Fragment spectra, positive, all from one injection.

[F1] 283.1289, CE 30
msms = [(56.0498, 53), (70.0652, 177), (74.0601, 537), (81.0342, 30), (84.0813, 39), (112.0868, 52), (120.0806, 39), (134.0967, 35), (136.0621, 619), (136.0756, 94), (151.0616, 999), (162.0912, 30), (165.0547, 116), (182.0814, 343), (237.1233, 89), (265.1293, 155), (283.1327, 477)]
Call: Best ion formula, uncertain: C13H19N2O5+. The call may need more than this one scan. The spectrum may be mixed. Retention 2.2 min.

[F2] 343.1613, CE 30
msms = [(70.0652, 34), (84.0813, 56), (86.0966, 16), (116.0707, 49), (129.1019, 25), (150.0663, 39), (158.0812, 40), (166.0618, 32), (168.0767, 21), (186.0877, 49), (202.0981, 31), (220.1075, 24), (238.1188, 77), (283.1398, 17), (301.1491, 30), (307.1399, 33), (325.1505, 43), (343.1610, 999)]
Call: Likely formula C14H22N4O6 ([M+H]+, ion C14H23N4O6+). Class: Carboxylic acids and derivatives. Retention 2.3 min.
Annotated peaks: 343.1610 = precursor | 325.1505 = C14H21N4O5+ loss of H2O | 307.1399 = C14H19N4O4+ loss of 2 H2O | 283.1398 = C12H19N4O4+ loss of C2H4O2 | 238.1188 = C11H16N3O3+ | 220.1075 = C11H14N3O2+ | 202.0981 = C11H12N3O+ | 186.0877 = C7H12N3O3+ | 168.0767 = C7H10N3O2+ | 166.0618 = C7H8N3O2+ | 158.0812 = C7H12NO3+ | 150.0663 = C7H8N3O+ | 129.1019 = C6H13N2O+ | 116.0707 = C5H10NO2+ | 86.0966 = C5H12N+ | 84.0813 = C5H10N+ | 70.0652 = C4H8N+

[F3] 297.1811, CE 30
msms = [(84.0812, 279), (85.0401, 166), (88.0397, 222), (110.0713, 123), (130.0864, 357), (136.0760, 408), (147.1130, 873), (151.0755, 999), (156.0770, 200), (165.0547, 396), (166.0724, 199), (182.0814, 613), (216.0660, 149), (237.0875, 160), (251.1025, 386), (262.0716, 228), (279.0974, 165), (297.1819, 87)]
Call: Candidate ion formulas, none certain: C15H25N2O4+ 0.56. Top candidate: [M+H]+ of C15H24N2O4. If C15H25N2O4+: fragments: 182.0814 C9H12NO3+, 165.0547 C9H9O3+, 151.0755 C9H11O2+, 147.1130 C6H15N2O2+, 136.0760 C8H10NO+, 130.0864 C6H12NO2+, 88.0397 C3H6NO2+, 85.0401 C3H5N2O+, 84.0812 C5H10N+. The spectrum may be mixed. Retention 2.3 min.

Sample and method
Mass spectrometer: Thermo Q Exactive Orbitrap
Run details: run type: pooled QC; chromatography: Reversed phase; Thermo Hypersil GOLD aQ (100 x 2.1mm,1.9um); material: Feces
Study: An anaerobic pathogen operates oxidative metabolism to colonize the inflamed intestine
